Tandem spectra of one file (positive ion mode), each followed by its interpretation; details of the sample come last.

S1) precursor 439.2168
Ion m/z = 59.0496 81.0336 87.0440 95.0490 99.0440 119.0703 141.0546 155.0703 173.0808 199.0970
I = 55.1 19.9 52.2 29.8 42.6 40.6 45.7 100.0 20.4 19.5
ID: Ion formula probably C19H35O11+. (p = 0.81). It comes off at 340 s.
Assigned peaks: 59.0496 C3H7O+ | 81.0336 C5H5O+ | 87.0440 C4H7O2+ | 95.0490 C6H7O+ | 99.0440 C5H7O2+ | 119.0703 C5H11O3+ | 141.0546 C7H9O3+ | 155.0703 C8H11O3+ | 173.0808 C8H13O4+ | 199.0970 C10H15O4+

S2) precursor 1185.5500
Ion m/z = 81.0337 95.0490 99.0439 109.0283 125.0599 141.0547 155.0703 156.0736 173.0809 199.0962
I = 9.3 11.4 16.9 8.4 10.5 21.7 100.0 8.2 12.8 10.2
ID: By mass alone: 155.0703 C8H11O3+, 141.0547 C7H9O3+, 125.0599 C7H9O2+, 109.0283 C6H5O2+, 99.0439 C5H7O2+, 95.0490 C6H7O+, 81.0337 C5H5O+. No formula scored well. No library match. It comes off at 350 s.

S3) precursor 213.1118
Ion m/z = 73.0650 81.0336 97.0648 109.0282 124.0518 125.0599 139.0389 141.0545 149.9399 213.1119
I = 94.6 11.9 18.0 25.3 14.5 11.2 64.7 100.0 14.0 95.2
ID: Likely formula C11H16O4 ([M+H]+, ion C11H17O4+). (p = 0.85). It comes off at 345 s.
Assigned peaks: 73.0650 C4H9O+ | 81.0336 C5H5O+ | 97.0648 C6H9O+ | 109.0282 C6H5O2+ | 124.0518 C7H8O2+• | 125.0599 C7H9O2+ (C4H8O2 lost) | 139.0389 C7H7O3+ (C4H10O lost) | 141.0545 C7H9O3+ (C4H8O lost) | 213.1119 C11H17O4+ (precursor)

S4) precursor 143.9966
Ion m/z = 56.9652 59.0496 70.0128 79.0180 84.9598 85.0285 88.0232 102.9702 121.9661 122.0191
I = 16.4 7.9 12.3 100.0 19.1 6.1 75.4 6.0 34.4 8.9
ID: By mass alone: 79.0180 C5H3O+. No formula scored well. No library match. It comes off at 350 s.

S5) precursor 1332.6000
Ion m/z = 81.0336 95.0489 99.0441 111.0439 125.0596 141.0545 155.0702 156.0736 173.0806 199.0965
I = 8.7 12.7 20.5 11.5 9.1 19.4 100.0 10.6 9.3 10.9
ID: By mass alone: 155.0702 C8H11O3+, 141.0545 C7H9O3+, 125.0596 C7H9O2+, 111.0439 C6H7O2+, 99.0441 C5H7O2+, 95.0489 C6H7O+, 81.0336 C5H5O+. No formula scored well. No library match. It comes off at 349 s.

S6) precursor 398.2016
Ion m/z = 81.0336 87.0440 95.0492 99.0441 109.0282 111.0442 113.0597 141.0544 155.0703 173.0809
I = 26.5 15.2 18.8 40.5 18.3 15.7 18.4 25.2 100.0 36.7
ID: Likely formula C16H28O10 ([M+NH4]+, ion C16H32NO10+). (p = 0.82). It comes off at 341 s.
Assigned peaks: 81.0336 C5H5O+ | 87.0440 C4H7O2+ | 95.0492 C6H7O+ | 99.0441 C5H7O2+ | 109.0282 C6H5O2+ | 111.0442 C6H7O2+ | 113.0597 C6H9O2+ | 141.0544 C7H9O3+ | 155.0703 C8H11O3+ | 173.0809 C8H13O4+

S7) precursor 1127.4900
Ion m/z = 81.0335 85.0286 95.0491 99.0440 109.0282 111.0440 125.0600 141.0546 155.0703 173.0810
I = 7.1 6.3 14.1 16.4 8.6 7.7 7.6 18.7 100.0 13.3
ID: Tentatively Demethyl chromomycin A4, COC(C(=O)C(O)C(C)O)C1Cc2cc3cc(OC4CC(OC5CC(O)C(OC)C(C)O5)C(OC(C)=O)C(C)O4)c(C)c(O)c3c(O)c2C(=O)C1OC1CC(OC2CC(OC3CC(C)(O)C(O)C(C)O3)C(O)C(C)O2)C(O)CO1 or a related isomer (C54H78O25, [M+H]+). (p = 0.51). It comes off at 340 s.
Assigned peaks: 81.0335 C5H5O+ | 85.0286 C4H5O2+ | 95.0491 C6H7O+ | 99.0440 C5H7O2+ | 109.0282 C6H5O2+ | 111.0440 C6H7O2+ | 125.0600 C7H9O2+ | 141.0546 C7H9O3+ | 155.0703 C8H11O3+ | 173.0810 C8H13O4+

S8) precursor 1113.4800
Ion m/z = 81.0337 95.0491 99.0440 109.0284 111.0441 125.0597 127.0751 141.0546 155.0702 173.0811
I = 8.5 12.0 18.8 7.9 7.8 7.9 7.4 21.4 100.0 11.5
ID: Ion formula probably C46H81O30+. Another ion of the same compound would help confirm this. (p = 0.88). It comes off at 337 s.
Assigned peaks: 81.0337 C5H5O+ | 95.0491 C6H7O+ | 99.0440 C5H7O2+ | 109.0284 C6H5O2+ | 111.0441 C6H7O2+ | 125.0597 C7H9O2+ | 127.0751 C7H11O2+ | 141.0546 C7H9O3+ | 155.0702 C8H11O3+ | 173.0811 C8H13O4+

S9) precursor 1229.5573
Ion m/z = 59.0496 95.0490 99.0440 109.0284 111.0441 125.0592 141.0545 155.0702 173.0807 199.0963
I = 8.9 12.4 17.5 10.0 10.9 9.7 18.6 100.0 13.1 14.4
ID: By mass alone: 155.0702 C8H11O3+, 141.0545 C7H9O3+, 111.0441 C6H7O2+, 109.0284 C6H5O2+, 99.0440 C5H7O2+, 95.0490 C6H7O+, 59.0496 C3H7O+. No formula scored well. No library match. It comes off at 340 s.

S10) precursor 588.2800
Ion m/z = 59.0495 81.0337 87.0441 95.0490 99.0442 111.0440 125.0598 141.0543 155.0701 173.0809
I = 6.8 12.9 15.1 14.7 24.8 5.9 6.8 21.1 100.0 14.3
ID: Candidate ion formulas, none certain: C31H42NO10+ 0.70. If right, neutral C31H38O10, [M+NH4]+. If C31H42NO10+: peaks explained: 173.0809 C8H13O4+, 155.0701 C8H11O3+, 141.0543 C7H9O3+, 125.0598 C7H9O2+, 111.0440 C6H7O2+, 99.0442 C5H7O2+, 95.0490 C6H7O+, 87.0441 C4H7O2+, 81.0337 C5H5O+, 59.0495 C3H7O+. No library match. It comes off at 349 s.

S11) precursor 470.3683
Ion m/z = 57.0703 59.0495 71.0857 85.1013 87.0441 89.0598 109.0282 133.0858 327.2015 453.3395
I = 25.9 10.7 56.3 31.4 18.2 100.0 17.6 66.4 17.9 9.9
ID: Tentatively CCCCCCCCCOCCOCCOCCOCCOCCOCCOCCO or a related isomer (C23H48O8, [M+NH4]+). Likely class: Organooxygen compounds. (p = 0.52). It comes off at 344 s.
Assigned peaks: 57.0703 C4H9+ | 59.0495 C3H7O+ | 71.0857 C5H11+ | 85.1013 C6H13+ | 87.0441 C4H7O2+ | 89.0598 C4H9O2+ | 109.0282 C6H5O2+ | 133.0858 C6H13O3+ | 327.2015 C14H31O8+
Possible structures for C23H48O8 [M+NH4]+ (probability): CCCCCCCCCOCCOCCOCCOCCOCCOCCOCCO (0.41) | CCC(C)CCCCCOCCOCCOCCOCCOCCOCCOCCO (in silico) (0.03) | CC(C)CCCCCCOCCOCCOCCOCCOCCOCCOCCO (in silico) (0.03) | something else (0.53)

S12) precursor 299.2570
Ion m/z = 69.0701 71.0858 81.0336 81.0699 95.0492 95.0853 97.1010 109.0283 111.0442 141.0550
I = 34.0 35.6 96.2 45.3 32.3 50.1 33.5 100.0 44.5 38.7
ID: Ion formula probably C18H35O3+. (p = 0.78). It comes off at 347 s.
Assigned peaks: 69.0701 C5H9+ | 71.0858 C5H11+ | 81.0336 C5H5O+ | 81.0699 C6H9+ | 95.0492 C6H7O+ | 95.0853 C7H11+ | 97.1010 C7H13+ | 111.0442 C6H7O2+

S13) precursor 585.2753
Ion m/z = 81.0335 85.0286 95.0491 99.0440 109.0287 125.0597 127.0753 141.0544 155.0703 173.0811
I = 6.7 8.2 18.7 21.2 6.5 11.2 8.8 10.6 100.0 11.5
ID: Ion formula probably C25H45O15+. (p = 0.77). It comes off at 345 s.
Assigned peaks: 81.0335 C5H5O+ | 85.0286 C4H5O2+ | 95.0491 C6H7O+ | 99.0440 C5H7O2+ | 109.0287 C6H5O2+ | 125.0597 C7H9O2+ | 127.0753 C7H11O2+ | 141.0544 C7H9O3+ | 155.0703 C8H11O3+ | 173.0811 C8H13O4+

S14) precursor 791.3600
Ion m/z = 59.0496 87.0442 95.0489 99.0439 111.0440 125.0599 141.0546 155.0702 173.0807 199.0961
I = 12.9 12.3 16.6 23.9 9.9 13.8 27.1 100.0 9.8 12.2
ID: By mass alone: 155.0702 C8H11O3+, 141.0546 C7H9O3+, 125.0599 C7H9O2+, 111.0440 C6H7O2+, 99.0439 C5H7O2+, 87.0442 C4H7O2+, 59.0496 C3H7O+. No formula scored well. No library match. It comes off at 342 s.

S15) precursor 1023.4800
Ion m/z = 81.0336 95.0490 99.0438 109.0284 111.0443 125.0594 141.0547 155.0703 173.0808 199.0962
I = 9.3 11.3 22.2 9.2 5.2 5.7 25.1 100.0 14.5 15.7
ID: By mass alone: 155.0703 C8H11O3+, 141.0547 C7H9O3+, 111.0443 C6H7O2+, 109.0284 C6H5O2+, 95.0490 C6H7O+, 81.0336 C5H5O+. No formula scored well. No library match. It comes off at 339 s.

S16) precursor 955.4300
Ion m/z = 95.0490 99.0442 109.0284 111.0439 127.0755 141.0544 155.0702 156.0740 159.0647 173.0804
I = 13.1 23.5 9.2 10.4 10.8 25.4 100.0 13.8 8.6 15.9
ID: By mass alone: 155.0702 C8H11O3+, 141.0544 C7H9O3+, 127.0755 C7H11O2+, 111.0439 C6H7O2+, 109.0284 C6H5O2+, 99.0442 C5H7O2+, 95.0490 C6H7O+. No formula scored well. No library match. It comes off at 336 s.

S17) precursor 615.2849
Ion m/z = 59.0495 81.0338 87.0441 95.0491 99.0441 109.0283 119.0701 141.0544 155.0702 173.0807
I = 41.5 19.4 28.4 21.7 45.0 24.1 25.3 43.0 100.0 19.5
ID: By mass alone: 155.0702 C8H11O3+, 119.0701 C5H11O3+, 109.0283 C6H5O2+, 99.0441 C5H7O2+, 95.0491 C6H7O+, 87.0441 C4H7O2+, 81.0338 C5H5O+, 59.0495 C3H7O+. No formula scored well. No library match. It comes off at 347 s.

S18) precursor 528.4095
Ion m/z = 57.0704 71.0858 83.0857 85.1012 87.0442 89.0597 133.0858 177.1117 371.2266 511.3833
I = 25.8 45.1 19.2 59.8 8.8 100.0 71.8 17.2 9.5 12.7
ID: Likely CCCCCCCCCCOCCOCCOCCOCCOCCOCCOCCOCCO or a close isomer (C26H54O9, [M+NH4]+). Likely class: Organooxygen compounds. (p = 0.71). It comes off at 350 s.
Assigned peaks: 57.0704 C4H9+ | 71.0858 C5H11+ | 83.0857 C6H11+ | 85.1012 C6H13+ | 87.0442 C4H7O2+ | 89.0597 C4H9O2+ | 133.0858 C6H13O3+ | 177.1117 C8H17O4+ | 371.2266 C16H35O9+ | 511.3833 C26H55O9+ (NH3 lost)
Possible structures for C26H54O9 [M+NH4]+ (probability): CCCCCCCCCCOCCOCCOCCOCCOCCOCCOCCOCCO (0.71) | something else (0.29)

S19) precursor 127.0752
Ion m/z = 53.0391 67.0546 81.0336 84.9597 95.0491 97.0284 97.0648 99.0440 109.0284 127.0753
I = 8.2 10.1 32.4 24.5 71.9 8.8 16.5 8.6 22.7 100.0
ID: Likely formula C7H10O2 ([M+H]+, ion C7H11O2+). (p = 0.73). It comes off at 343 s.
Assigned peaks: 53.0391 C4H5+ (C3H6O2 lost) | 67.0546 C5H7+ (C2H4O2 lost) | 81.0336 C5H5O+ (C2H6O lost) | 95.0491 C6H7O+ (CH4O lost) | 97.0284 C5H5O2+ (C2H6 lost) | 97.0648 C6H9O+ (CH2O lost) | 99.0440 C5H7O2+ (C2H4 lost) | 127.0753 C7H11O2+ (precursor)

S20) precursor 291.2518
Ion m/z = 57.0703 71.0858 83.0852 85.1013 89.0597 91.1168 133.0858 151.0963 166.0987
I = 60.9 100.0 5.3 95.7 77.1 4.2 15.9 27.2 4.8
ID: Likely 2-[2-(2-decoxyethoxy)ethoxy]ethanol, CCCCCCCCCCOCCOCCOCCO or a close isomer (C16H34O4, [M+H]+). Likely class: Organooxygen compounds. (p = 0.72). It comes off at 348 s.
Assigned peaks: 57.0703 C4H9+ | 71.0858 C5H11+ | 83.0852 C6H11+ | 85.1013 C6H13+ | 151.0963 C6H15O4+
Possible structures for C16H34O4 [M+H]+ (probability): 2-[2-(2-decoxyethoxy)ethoxy]ethanol, CCCCCCCCCCOCCOCCOCCO (0.72) | something else (0.28)

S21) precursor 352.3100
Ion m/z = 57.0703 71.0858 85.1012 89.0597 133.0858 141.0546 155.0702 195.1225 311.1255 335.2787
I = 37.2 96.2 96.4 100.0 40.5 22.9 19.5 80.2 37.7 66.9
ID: By mass alone: 141.0546 C7H9O3+, 133.0858 C6H13O3+, 89.0597 C4H9O2+, 85.1012 C6H13+, 71.0858 C5H11+, 57.0703 C4H9+. Commonly read as 133.0858 (polyethylene glycol unit), 89.0597 (polyethylene glycol unit), though other structures fit. No formula scored well. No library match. It comes off at 347 s.

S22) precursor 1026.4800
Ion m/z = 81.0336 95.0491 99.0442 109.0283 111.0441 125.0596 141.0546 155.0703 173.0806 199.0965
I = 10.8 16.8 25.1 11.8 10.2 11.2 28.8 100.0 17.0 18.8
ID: By mass alone: 155.0703 C8H11O3+, 141.0546 C7H9O3+, 125.0596 C7H9O2+, 111.0441 C6H7O2+, 109.0283 C6H5O2+, 99.0442 C5H7O2+, 95.0491 C6H7O+, 81.0336 C5H5O+. No formula scored well. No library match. It comes off at 338 s.

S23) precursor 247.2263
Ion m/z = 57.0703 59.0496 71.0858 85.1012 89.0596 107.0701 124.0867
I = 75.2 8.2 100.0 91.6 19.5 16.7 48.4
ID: Tentatively 2-(2-decoxyethoxy)ethanol, CCCCCCCCCCOCCOCCO or a related isomer (C14H30O3, [M+H]+). Likely class: Organooxygen compounds. (p = 0.56). It comes off at 351 s.
Assigned peaks: 57.0703 C4H9+ | 59.0496 C3H7O+ | 71.0858 C5H11+ | 85.1012 C6H13+ | 107.0701 C4H11O3+
Possible structures for C14H30O3 [M+H]+ (probability): 2-(2-decoxyethoxy)ethanol, CCCCCCCCCCOCCOCCO (0.56) | 2-[2-(8-methylnonoxy)ethoxy]ethanol, CC(C)CCCCCCCOCCOCCO (0.07) | 2-[2-(7-methylnonoxy)ethoxy]ethanol, CCC(C)CCCCCCOCCOCCO (0.06) | something else (0.31)

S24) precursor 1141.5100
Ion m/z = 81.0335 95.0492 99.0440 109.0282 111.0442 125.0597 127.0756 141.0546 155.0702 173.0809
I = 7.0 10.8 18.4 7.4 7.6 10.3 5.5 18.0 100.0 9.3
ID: Ion formula probably C48H85O30+. Another ion of the same compound would help confirm this. (p = 0.80). It comes off at 346 s.
Assigned peaks: 81.0335 C5H5O+ | 95.0492 C6H7O+ | 99.0440 C5H7O2+ | 109.0282 C6H5O2+ | 111.0442 C6H7O2+ | 125.0597 C7H9O2+ | 127.0756 C7H11O2+ | 141.0546 C7H9O3+ | 155.0702 C8H11O3+ | 173.0809 C8H13O4+

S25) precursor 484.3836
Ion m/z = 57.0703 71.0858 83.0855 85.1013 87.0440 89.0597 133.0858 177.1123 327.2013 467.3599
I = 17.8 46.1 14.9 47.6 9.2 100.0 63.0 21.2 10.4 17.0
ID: Tentatively CCCCCCCCCCOCCOCCOCCOCCOCCOCCOCCO or a related isomer (C24H50O8, [M+NH4]+). Likely class: Organooxygen compounds. (p = 0.67). It comes off at 349 s.
Assigned peaks: 57.0703 C4H9+ | 71.0858 C5H11+ | 83.0855 C6H11+ | 85.1013 C6H13+ | 87.0440 C4H7O2+ | 89.0597 C4H9O2+ | 133.0858 C6H13O3+ | 177.1123 C8H17O4+ | 327.2013 C14H31O8+ | 467.3599 C24H51O8+ (NH3 lost)
Possible structures for C24H50O8 [M+NH4]+ (probability): CCCCCCCCCCOCCOCCOCCOCCOCCOCCOCCO (0.67) | something else (0.33)

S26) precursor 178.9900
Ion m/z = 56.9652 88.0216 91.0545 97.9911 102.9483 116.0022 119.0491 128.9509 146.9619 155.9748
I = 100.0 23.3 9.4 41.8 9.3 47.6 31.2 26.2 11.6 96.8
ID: Likely inorganic or metal-containing ion. (p = 0.80). It comes off at 341 s.

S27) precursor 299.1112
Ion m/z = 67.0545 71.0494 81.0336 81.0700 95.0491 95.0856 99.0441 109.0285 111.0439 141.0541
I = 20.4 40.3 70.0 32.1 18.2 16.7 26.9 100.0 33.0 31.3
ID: Ion formula probably C14H19O7+. (p = 0.56). It comes off at 339 s.
Assigned peaks: 67.0545 C5H7+ | 71.0494 C4H7O+ | 81.0336 C5H5O+ | 81.0700 C6H9+ | 95.0491 C6H7O+ | 95.0856 C7H11+ | 99.0441 C5H7O2+ | 109.0285 C6H5O2+ | 111.0439 C6H7O2+ | 141.0541 C7H9O3+

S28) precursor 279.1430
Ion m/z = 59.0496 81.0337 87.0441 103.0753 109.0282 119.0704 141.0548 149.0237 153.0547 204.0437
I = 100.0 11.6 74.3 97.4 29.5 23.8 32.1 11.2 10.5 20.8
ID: Candidate ion formulas, none certain: C12H23O7+ 0.79. If right, neutral C12H22O7, [M+H]+. If C12H23O7+: fragment formulas: 153.0547 C8H9O3+, 149.0237 C8H5O3+, 141.0548 C7H9O3+, 119.0704 C5H11O3+, 109.0282 C6H5O2+, 103.0753 C5H11O2+, 87.0441 C4H7O2+, 81.0337 C5H5O+, 59.0496 C3H7O+. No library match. It comes off at 341 s.

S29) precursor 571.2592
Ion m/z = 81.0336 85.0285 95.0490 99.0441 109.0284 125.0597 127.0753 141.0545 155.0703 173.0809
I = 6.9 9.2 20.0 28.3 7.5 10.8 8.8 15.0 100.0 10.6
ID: Ion formula probably C24H43O15+. (p = 0.82). It comes off at 346 s.
Assigned peaks: 81.0336 C5H5O+ | 85.0285 C4H5O2+ | 95.0490 C6H7O+ | 99.0441 C5H7O2+ | 109.0284 C6H5O2+ | 125.0597 C7H9O2+ | 127.0753 C7H11O2+ | 141.0545 C7H9O3+ | 155.0703 C8H11O3+ | 173.0809 C8H13O4+

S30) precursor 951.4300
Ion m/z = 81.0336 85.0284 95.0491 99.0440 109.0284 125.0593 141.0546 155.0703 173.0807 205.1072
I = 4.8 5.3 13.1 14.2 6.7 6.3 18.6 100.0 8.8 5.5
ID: By mass alone: 155.0703 C8H11O3+, 141.0546 C7H9O3+, 109.0284 C6H5O2+, 99.0440 C5H7O2+, 95.0491 C6H7O+, 85.0284 C4H5O2+. No formula scored well. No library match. It comes off at 344 s.

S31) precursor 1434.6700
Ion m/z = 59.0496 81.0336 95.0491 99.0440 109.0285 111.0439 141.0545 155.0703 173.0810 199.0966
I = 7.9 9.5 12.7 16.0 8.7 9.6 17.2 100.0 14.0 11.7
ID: By mass alone: 155.0703 C8H11O3+, 141.0545 C7H9O3+, 111.0439 C6H7O2+, 109.0285 C6H5O2+, 99.0440 C5H7O2+, 95.0491 C6H7O+, 81.0336 C5H5O+, 59.0496 C3H7O+. No formula scored well. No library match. It comes off at 349 s.

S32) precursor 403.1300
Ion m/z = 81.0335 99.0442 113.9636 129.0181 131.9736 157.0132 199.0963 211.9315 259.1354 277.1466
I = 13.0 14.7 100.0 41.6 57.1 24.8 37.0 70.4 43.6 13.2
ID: By mass alone: 99.0442 C5H7O2+, 81.0335 C5H5O+. No formula scored well. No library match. It comes off at 347 s.

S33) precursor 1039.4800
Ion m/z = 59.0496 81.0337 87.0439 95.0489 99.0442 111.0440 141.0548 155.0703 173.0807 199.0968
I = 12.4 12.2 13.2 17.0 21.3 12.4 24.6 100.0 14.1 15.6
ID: By mass alone: 155.0703 C8H11O3+, 141.0548 C7H9O3+, 111.0440 C6H7O2+, 99.0442 C5H7O2+, 87.0439 C4H7O2+, 81.0337 C5H5O+, 59.0496 C3H7O+. No formula scored well. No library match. It comes off at 337 s.

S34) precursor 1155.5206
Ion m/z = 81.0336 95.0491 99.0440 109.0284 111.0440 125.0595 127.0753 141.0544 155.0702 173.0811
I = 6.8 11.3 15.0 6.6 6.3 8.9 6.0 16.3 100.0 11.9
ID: By mass alone: 155.0702 C8H11O3+, 141.0544 C7H9O3+, 127.0753 C7H11O2+, 111.0440 C6H7O2+, 109.0284 C6H5O2+, 99.0440 C5H7O2+, 95.0491 C6H7O+, 81.0336 C5H5O+. No formula scored well. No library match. It comes off at 338 s.

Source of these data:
Sample origin: Homo sapiens
MS platform: Q Exactive
Preparation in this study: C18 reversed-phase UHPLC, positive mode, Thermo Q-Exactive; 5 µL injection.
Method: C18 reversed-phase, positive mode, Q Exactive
Time: 19:00
Project: SEED - - part 1 Jan 2018
